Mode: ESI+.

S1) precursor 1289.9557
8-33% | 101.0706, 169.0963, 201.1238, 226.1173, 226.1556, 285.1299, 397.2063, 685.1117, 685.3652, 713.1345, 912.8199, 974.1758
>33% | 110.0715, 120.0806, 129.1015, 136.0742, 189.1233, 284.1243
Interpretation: Fragments with one fitting formula: 101.0706 C4H9N2O+. Retention 6.7 min.

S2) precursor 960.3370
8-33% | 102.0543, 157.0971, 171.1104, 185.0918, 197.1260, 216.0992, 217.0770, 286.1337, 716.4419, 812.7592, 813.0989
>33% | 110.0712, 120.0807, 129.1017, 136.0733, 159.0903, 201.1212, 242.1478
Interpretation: Fragments with one fitting formula: 102.0543 C4H8NO2+. Retention 6.6 min.

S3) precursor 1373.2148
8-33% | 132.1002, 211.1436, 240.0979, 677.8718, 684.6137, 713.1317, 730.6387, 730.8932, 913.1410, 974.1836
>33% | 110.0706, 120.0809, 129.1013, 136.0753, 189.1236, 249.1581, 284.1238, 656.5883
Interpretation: No confident match or formula. Retention 6.6 min.

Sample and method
Species: Homo sapiens
Acquired on: maXis
Preparation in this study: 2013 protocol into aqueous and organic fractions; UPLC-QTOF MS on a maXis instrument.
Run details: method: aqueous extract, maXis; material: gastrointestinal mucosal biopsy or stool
Title: Human dataset
Repository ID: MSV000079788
